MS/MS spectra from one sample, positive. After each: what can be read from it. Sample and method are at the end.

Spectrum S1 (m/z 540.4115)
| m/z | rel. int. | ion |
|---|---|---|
| 57.0342 | 999 | C3H5O+ |
| 59.0499 | 274 | C3H7O+ |
| 74.0968 | 126 |  |
| 81.0701 | 68 | C6H9+ |
| 97.0649 | 35 |  |
| 99.0807 | 193 | C6H11O+ |
| 115.0756 | 96 | C6H11O2+ |
| 117.0913 | 50 | C6H13O2+ |
| 157.1226 | 240 | C9H17O2+ |
| 220.8056 | 106 |  |
| 386.3229 | 35 |  |
| 508.9921 | 37 |  |
Assignment: Likely formula C27H54O9 ([M+NH4]+, ion C27H58NO9+). Class: Organooxygen compounds. Retention time: 4.8 min.
Candidates for C27H54O9 [M+NH4]+, with the chance of each: C=CCOCC(C)OCC(C)OCC(C)OCC(C)OCC(C)OCC(C)OCC(C)OCC(C)O (in silico) (19%); C=CCOC(C)COC(C)COC(C)COC(C)COC(C)COC(C)COC(C)COC(C)CO (in silico) (3%); something else (78%)

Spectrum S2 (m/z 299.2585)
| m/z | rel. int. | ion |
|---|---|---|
| 55.0550 | 115 | C4H7+ |
| 57.0342 | 471 | C3H5O+ |
| 57.0706 | 999 | C4H9+ |
| 67.0549 | 184 | C5H7+ |
| 69.0706 | 356 | C5H9+ |
| 71.0862 | 737 | C5H11+ |
| 81.0705 | 377 | C6H9+ |
| 83.0861 | 255 | C6H11+ |
| 85.1018 | 461 | C6H13+ |
| 89.0604 | 40 |  |
| 95.0860 | 442 | C7H11+ |
| 97.1017 | 139 | C7H13+ |
| 103.0756 | 28 |  |
| 109.1016 | 254 | C8H13+ (C10H22O3 lost) |
| 111.1172 | 80 | C8H15+ (C10H20O3 lost) |
| 123.1171 | 111 | C9H15+ (C9H20O3 lost) |
| 125.1328 | 27 |  |
| 137.1326 | 74 | C10H17+ (C8H18O3 lost) |
| 151.1485 | 23 |  |
| 219.2280 | 35 |  |
| 243.2323 | 105 | C15H31O2+ (C3H4O lost) |
| 299.2581 | 700 | C18H35O3+ precursor |
Assignment: Tentatively the lipid MG 15:0 (C18H36O4, [M+H-H2O]+). Retention time: 4.7 min.

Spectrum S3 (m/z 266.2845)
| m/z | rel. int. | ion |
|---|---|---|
| 55.0550 | 18 | C4H7+ |
| 57.0705 | 15 | C4H9+ |
| 66.8941 | 6 |  |
| 67.0549 | 50 | C5H7+ (C13H29N lost) |
| 69.0706 | 35 | C5H9+ (C13H27N lost) |
| 71.0865 | 7 | C5H11+ (C13H25N lost) |
| 78.0366 | 7 |  |
| 81.0705 | 59 | C6H9+ (C12H27N lost) |
| 83.0861 | 54 | C6H11+ (C12H25N lost) |
| 86.0972 | 62 | C5H12N+ (C13H24 lost) |
| 95.0860 | 101 | C7H11+ (C11H25N lost) |
| 97.1014 | 28 | C7H13+ (C11H23N lost) |
| 100.9271 | 6 |  |
| 109.1015 | 36 | C8H13+ (C10H23N lost) |
| 111.1173 | 9 | C8H15+ (C10H21N lost) |
| 112.8773 | 6 |  |
| 123.1170 | 13 | C9H15+ (C9H21N lost) |
| 156.1752 | 8 | C10H22N+ (C8H14 lost) |
| 184.2054 | 8 |  |
| 185.0700 | 7 |  |
| 223.0123 | 15 |  |
| 266.2842 | 999 | C18H36N+ precursor |
Assignment: Likely formula C18H35N ([M+H]+, ion C18H36N+). Retention time: 4.7 min.
Candidates for C18H35N [M+H]+, with the chance of each: octadeca-9,12-dien-1-amine, CCCCCC=CCC=CCCCCCCCCN (17%); C=CCCCCCCCCC1CCC(CCCC)N1 (in silico) (9%); something else (74%)

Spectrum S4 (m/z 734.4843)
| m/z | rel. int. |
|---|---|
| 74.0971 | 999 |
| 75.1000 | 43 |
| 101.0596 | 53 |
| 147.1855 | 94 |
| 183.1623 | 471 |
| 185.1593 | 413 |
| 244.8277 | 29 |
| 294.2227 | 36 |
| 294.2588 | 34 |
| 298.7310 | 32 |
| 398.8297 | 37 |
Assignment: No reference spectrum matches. No formula scored well. By mass alone: 101.0596 C5H9O2+, 74.0971 C4H12N+. Retention time: 4.6 min.

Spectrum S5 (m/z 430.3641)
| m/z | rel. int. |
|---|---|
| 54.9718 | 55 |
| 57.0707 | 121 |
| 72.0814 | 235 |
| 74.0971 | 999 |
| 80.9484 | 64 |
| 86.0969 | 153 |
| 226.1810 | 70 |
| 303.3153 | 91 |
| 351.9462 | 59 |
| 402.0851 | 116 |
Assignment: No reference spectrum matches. No formula scored well. By mass alone: 86.0969 C5H12N+, 72.0814 C4H10N+. Retention time: 4.5 min.

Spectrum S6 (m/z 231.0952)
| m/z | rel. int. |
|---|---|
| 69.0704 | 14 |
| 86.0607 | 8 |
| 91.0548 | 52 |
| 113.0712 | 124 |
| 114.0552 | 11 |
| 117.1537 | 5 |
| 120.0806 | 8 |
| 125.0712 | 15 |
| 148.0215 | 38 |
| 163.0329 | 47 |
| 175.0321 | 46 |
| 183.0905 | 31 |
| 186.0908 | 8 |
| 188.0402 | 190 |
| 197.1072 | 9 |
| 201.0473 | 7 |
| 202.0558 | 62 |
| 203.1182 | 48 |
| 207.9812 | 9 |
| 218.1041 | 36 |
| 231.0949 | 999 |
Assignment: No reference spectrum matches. No formula scored well. Mass differences fit C4H8 to 175.0321, C5H8 to 163.0329. By mass alone: 91.0548 C7H7+. Retention time: 4.5 min.

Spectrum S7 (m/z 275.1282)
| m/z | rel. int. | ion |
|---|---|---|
| 64.0657 | 33 |  |
| 69.0340 | 34 |  |
| 86.0608 | 35 |  |
| 105.0339 | 999 | C7H5O+ (C9H14O3 lost) |
| 155.0704 | 96 | C8H11O3+ (C8H8O lost) |
| 162.0547 | 101 |  |
| 169.1013 | 149 | C13H13+ (C3H6O4 lost) |
| 171.1165 | 92 | C13H15+ (C3H4O4 lost) |
| 173.0599 | 48 | C11H9O2+ (C5H10O2 lost) |
| 187.1126 | 70 | C13H15O+ (C3H4O3 lost) |
| 197.0965 | 76 | C14H13O+ (C2H6O3 lost) |
| 214.9853 | 34 |  |
| 215.1066 | 174 | C14H15O2+ (C2H4O2 lost) |
| 229.0976 | 44 |  |
| 243.1012 | 81 | C15H15O3+ (CH4O lost) |
| 247.1231 | 156 |  |
Assignment: Likely formula C16H18O4 ([M+H]+, ion C16H19O4+). Retention time: 4.5 min.
Candidates for C16H18O4 [M+H]+, with the chance of each: COC(=O)C1(CCC(=O)c2ccccc2)CCCC1=O (7%); COC(=O)C1(CC(=O)c2ccccc2)CCCCC1=O (in silico) (4%); COC(=O)C1CCCCC1C(=O)C(=O)c1ccccc1 (3%); something else (86%)

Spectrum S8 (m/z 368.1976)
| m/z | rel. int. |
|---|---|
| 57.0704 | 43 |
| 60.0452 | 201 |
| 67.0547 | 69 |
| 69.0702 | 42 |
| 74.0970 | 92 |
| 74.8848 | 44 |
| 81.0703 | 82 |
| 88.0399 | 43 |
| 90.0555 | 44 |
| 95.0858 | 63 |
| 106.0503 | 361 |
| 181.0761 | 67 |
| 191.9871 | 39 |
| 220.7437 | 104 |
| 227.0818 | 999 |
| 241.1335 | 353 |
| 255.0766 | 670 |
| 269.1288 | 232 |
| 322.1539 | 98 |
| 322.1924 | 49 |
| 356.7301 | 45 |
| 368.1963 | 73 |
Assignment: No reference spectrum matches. Ranked ion formulas (unconfirmed): C21H26N3O3+ (score 0.64, explains 80%). The first would be C21H25N3O3 as [M+H]+. If C21H26N3O3+: assigned ions: 322.1924 C20H24N3O+, 269.1288 C16H17N2O2+, 255.0766 C14H11N2O3+, 241.1335 C15H17N2O+, 227.0818 C13H11N2O2+, 181.0761 C12H9N2+, 106.0503 C3H8NO3+, 95.0858 C7H11+, 90.0555 C3H8NO2+, 88.0399 C3H6NO2+, 81.0703 C6H9+, 74.0970 C4H12N+, 69.0702 C5H9+, 67.0547 C5H7+, 60.0452 C2H6NO+, 57.0704 C4H9+. Retention time: 4.6 min.

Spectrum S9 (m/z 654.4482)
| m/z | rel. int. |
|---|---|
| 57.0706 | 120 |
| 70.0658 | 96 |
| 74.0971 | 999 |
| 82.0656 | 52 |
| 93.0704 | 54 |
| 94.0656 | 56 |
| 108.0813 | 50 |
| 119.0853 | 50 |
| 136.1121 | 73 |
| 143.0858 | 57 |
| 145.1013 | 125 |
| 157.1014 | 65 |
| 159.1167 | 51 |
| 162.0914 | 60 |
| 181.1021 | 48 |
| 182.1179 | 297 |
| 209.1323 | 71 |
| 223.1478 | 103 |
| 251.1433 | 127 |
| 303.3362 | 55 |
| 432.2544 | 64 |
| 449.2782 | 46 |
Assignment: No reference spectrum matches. No formula scored well. By mass alone: 162.0914 C10H12NO+, 159.1167 C12H15+, 157.1014 C12H13+, 145.1013 C11H13+, 143.0858 C11H11+, 136.1121 C9H14N+, 108.0813 C7H10N+, 94.0656 C6H8N+, 93.0704 C7H9+, 82.0656 C5H8N+. Retention time: 4.6 min.

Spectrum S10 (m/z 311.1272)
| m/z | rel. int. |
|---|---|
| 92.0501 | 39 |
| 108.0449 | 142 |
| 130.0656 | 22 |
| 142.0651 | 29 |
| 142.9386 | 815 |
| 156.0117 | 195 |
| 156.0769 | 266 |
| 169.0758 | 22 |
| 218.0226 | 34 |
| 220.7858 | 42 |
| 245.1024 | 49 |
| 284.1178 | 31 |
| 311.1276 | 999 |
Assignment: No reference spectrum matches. No formula scored well. By mass alone: 156.0769 C6H10N3O2+, 108.0449 C6H6NO+. Retention time: 4.7 min.

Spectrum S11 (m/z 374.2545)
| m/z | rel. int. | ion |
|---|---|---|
| 57.0705 | 127 | C4H9+ |
| 60.0450 | 49 | C2H6NO+ |
| 74.0242 | 70 | C2H4NO2+ |
| 74.0971 | 999 | C4H12N+ |
| 80.9482 | 40 |  |
| 83.0702 | 28 |  |
| 98.0721 | 30 |  |
| 106.0502 | 78 | C3H8NO3+ |
| 120.0655 | 47 | C4H10NO3+ |
| 149.8804 | 29 |  |
| 166.0533 | 55 |  |
| 199.1971 | 35 |  |
| 220.7969 | 113 |  |
| 264.2301 | 30 |  |
| 310.2399 | 60 |  |
Assignment: Best ion formula, uncertain: C19H36NO6+. Retention time: 4.6 min.

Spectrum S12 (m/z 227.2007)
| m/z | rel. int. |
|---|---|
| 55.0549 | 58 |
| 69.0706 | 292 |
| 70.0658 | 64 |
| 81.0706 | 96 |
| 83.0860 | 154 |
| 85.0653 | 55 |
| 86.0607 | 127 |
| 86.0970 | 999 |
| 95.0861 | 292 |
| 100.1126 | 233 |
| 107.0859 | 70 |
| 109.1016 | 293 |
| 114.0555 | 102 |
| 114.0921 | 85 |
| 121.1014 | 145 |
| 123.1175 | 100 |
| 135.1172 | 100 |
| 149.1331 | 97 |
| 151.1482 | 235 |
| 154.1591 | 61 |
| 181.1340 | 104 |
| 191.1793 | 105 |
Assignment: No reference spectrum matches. No formula scored well. Mass differences fit 2 H2O to 191.1793. By mass alone: 154.1591 C10H20N+, 151.1482 C11H19+, 123.1175 C9H15+, 109.1016 C8H13+, 95.0861 C7H11+, 85.0653 C5H9O+, 83.0860 C6H11+. Retention time: 4.7 min.

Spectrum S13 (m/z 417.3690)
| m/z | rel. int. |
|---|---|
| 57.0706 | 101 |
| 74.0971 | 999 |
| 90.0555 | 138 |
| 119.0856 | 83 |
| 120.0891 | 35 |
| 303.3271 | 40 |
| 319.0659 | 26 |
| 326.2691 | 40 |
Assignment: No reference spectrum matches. No formula scored well. By mass alone: 119.0856 C9H11+, 90.0555 C3H8NO2+. Retention time: 4.6 min.

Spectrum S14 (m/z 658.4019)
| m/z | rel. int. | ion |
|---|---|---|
| 57.0706 | 174 | C4H9+ |
| 69.0705 | 176 | C5H9+ |
| 71.0863 | 157 | C5H11+ |
| 81.0704 | 183 | C6H9+ |
| 83.0861 | 118 | C6H11+ |
| 85.0290 | 330 | C4H5O2+ |
| 85.1018 | 123 | C6H13+ |
| 95.0858 | 210 | C7H11+ |
| 97.0289 | 65 | C5H5O2+ |
| 97.1017 | 127 | C7H13+ |
| 109.1016 | 152 | C8H13+ |
| 111.1171 | 161 | C8H15+ |
| 123.1174 | 113 | C9H15+ |
| 125.1327 | 77 | C9H17+ |
| 127.0392 | 77 | C6H7O3+ |
| 137.1325 | 65 | C10H17+ |
| 145.0495 | 103 | C6H9O4+ |
| 151.1480 | 73 | C11H19+ |
| 225.2228 | 72 | C15H29O+ |
| 299.2582 | 999 | C18H35O3+ |
| 317.2681 | 72 |  |
| 484.2395 | 86 | C20H38NO12+ (C10H22O2 lost) |
Assignment: Best ion formula, uncertain: C30H60NO14+. Retention time: 4.7 min.

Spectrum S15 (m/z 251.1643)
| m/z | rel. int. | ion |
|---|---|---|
| 57.0706 | 962 | C4H9+ (piece *C(C)(C)C) |
| 67.0549 | 27 |  |
| 95.0856 | 26 |  |
| 98.9842 | 21 |  |
| 139.0391 | 208 | C7H7O3+ (C8H16 lost) |
| 139.0502 | 31 |  |
| 177.0910 | 21 |  |
| 195.0809 | 33 |  |
| 195.1017 | 999 | C11H15O3+ (piece *c1cc(C(=O)O)cc(C(C)(C)C)c1O) |
| 195.1226 | 22 |  |
| 251.1641 | 725 | C15H23O3+ precursor |
Assignment: [M+H]+ of C15H22O3, probably 3,5-Di-Tert-Butyl-4-Hydroxybenzoic Acid, CC(C)(C)c1cc(C(=O)O)cc(C(C)(C)C)c1O. Class: Benzene and substituted derivatives. Retention time: 4.7 min.
Candidates for C15H22O3 [M+H]+, with the chance of each: 3,5-Di-Tert-Butyl-4-Hydroxybenzoic Acid, CC(C)(C)c1cc(C(=O)O)cc(C(C)(C)C)c1O (70%); something else (30%)

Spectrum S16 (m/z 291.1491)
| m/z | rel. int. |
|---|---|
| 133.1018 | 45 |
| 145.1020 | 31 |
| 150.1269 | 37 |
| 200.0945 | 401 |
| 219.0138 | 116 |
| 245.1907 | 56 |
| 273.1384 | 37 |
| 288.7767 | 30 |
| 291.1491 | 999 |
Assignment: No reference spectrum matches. Ranked ion formulas (unconfirmed): C19H19N2O+ (score 0.93, explains 47%). The first would be C19H18N2O as [M+H]+. If C19H19N2O+: fragment formulas: 273.1384 C19H17N2+, 145.1020 C11H13+, 133.1018 C10H13+. Retention time: 4.6 min.

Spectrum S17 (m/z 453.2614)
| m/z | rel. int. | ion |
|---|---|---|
| 55.0548 | 53 | C4H7+ |
| 57.0343 | 114 | C3H5O+ |
| 57.0706 | 370 | C4H9+ |
| 59.0499 | 124 | C3H7O+ |
| 67.0550 | 96 | C5H7+ |
| 69.0705 | 227 | C5H9+ |
| 71.0863 | 255 | C5H11+ |
| 81.0704 | 259 | C6H9+ |
| 83.0863 | 156 | C6H11+ |
| 85.1018 | 156 | C6H13+ |
| 89.0602 | 67 | C4H9O2+ |
| 95.0861 | 256 | C7H11+ |
| 97.1017 | 96 | C7H13+ |
| 98.9847 | 345 | H4O4P+ |
| 109.1015 | 153 | C8H13+ |
| 111.1170 | 57 | C8H15+ |
| 123.1173 | 99 | C9H15+ |
| 136.9996 | 56 | C3H6O4P+ |
| 155.0106 | 785 | C3H8O5P+ |
| 299.2582 | 999 | C18H35O3+ (C3H7O5P lost) |
| 303.3311 | 40 |  |
| 435.2493 | 38 |  |
Assignment: Best ion formula, uncertain: C21H42O8P+. Class: Glycerophospholipids. Retention time: 4.8 min.

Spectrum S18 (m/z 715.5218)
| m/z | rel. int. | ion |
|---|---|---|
| 57.0342 | 64 | C3H5O+ |
| 59.0499 | 999 | C3H7O+ |
| 74.0971 | 258 |  |
| 75.1004 | 38 |  |
| 99.0807 | 24 |  |
| 115.0755 | 38 |  |
| 117.0913 | 163 | C6H13O2+ |
| 175.1329 | 20 |  |
| 217.2341 | 125 |  |
| 303.3283 | 41 |  |
Assignment: [M+H]+ of C36H74O13, probably PPG (12), CC(O)COC(C)COC(C)COC(C)COC(C)COC(C)COC(C)COC(C)COC(C)COC(C)COC(C)COC(C)CO. Class: Organooxygen compounds. Retention time: 4.7 min.
Candidates for C36H74O13 [M+H]+, with the chance of each: PPG (12), CC(O)COC(C)COC(C)COC(C)COC(C)COC(C)COC(C)COC(C)COC(C)COC(C)COC(C)COC(C)CO (85%); something else (15%)

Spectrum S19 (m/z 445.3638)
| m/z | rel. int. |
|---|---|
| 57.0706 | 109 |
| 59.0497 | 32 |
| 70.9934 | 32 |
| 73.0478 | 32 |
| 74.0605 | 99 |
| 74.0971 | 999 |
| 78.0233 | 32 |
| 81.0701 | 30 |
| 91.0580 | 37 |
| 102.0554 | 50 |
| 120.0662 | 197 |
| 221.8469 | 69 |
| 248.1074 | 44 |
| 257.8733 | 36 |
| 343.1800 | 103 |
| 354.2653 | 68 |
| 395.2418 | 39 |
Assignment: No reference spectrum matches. No formula scored well. By mass alone: 120.0662 C4H10NO3+, 102.0554 C4H8NO2+, 74.0605 C3H8NO+. Retention time: 4.7 min.

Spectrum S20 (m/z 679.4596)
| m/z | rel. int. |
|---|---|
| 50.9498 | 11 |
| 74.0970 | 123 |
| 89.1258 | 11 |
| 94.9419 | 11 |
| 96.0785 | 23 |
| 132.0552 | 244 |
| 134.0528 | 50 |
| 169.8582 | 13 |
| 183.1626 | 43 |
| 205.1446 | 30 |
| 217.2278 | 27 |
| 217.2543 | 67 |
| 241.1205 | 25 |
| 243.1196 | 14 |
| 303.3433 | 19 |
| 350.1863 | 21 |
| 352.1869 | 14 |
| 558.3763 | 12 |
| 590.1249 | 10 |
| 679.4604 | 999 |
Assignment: Ion formula C33H68NaO12+; adduct and structure open. This ion alone may not settle the call. Retention time: 4.5 min.

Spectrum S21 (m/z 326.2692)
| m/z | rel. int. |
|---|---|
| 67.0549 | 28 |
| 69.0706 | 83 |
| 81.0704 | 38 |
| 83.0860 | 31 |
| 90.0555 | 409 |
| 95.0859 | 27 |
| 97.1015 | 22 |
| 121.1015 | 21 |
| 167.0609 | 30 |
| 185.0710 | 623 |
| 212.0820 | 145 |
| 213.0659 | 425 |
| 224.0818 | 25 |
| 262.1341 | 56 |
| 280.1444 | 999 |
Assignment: Best ion formula, uncertain: C19H36NO3+. Much of the strong signal is not assigned to this ion. Retention time: 4.7 min.

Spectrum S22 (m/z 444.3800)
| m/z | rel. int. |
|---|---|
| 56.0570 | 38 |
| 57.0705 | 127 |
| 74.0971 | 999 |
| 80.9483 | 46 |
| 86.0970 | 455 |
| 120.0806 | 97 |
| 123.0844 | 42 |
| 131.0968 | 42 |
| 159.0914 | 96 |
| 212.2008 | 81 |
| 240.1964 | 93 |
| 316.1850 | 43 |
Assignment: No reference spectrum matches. No formula scored well. By mass alone: 120.0806 C8H10N+, 86.0970 C5H12N+. Retention time: 4.8 min.

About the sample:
Species: Bacillus subtilis
Study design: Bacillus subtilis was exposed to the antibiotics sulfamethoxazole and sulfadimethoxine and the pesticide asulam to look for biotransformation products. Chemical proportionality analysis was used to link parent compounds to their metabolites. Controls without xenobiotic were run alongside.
Treatment: sulfadimethoxine
Project: ChemProp2-Xenobiotic Metabolism
Accession: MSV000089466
